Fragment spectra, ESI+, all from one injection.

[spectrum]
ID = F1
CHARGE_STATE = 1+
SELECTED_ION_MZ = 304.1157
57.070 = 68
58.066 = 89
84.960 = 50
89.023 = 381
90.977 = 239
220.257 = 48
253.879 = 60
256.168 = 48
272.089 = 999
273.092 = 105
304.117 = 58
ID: Ion formula probably C14H19NNaO5+. Confidence 0.85. RT 95 s.
Chance of each structure for C14H19NO5 [M+Na]+: 0.17 Sanfetrinem, COC1CCCC2C1=C(C(=O)O)N1C(=O)C(C(C)O)C21; 0.83 none of these
Annotated peaks: m/z 304.117 precursor; m/z 272.089 C13H15NNaO4+ (CH4O lost); m/z 89.023 C3H5O3+; m/z 58.066 C3H8N+; m/z 57.070 C4H9+

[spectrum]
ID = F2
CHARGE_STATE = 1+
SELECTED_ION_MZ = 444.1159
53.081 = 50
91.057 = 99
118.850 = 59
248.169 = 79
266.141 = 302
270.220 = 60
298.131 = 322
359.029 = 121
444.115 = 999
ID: Formula candidates: C15H26NO12S+ 0.31. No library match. RT 126 s.

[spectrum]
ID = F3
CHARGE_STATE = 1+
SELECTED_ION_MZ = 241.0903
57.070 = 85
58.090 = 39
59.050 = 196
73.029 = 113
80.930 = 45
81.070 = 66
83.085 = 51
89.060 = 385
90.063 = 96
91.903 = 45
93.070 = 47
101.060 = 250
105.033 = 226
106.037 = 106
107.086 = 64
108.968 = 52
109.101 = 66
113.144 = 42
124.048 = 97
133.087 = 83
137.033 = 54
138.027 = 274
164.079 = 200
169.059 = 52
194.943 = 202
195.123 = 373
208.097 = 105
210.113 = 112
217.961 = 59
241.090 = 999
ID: Small ions: 109.101 C8H13+, 107.086 C8H11+, 93.070 C7H9+, 89.060 C4H9O2+, 83.085 C6H11+, 81.070 C6H9+, 73.029 C3H5O2+, 59.050 C3H7O+, 57.070 C4H9+. Commonly read as 89.060 (polyethylene glycol unit), though other structures fit. No formula scored well. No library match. RT 32 s.

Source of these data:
Source: Homo sapiens
Instrument: Q Exactive
Study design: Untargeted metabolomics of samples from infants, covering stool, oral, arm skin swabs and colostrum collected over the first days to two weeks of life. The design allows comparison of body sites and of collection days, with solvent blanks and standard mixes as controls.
Run type: standard
Method: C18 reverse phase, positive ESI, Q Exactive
Extract: ethanol-water (9:1)
Repository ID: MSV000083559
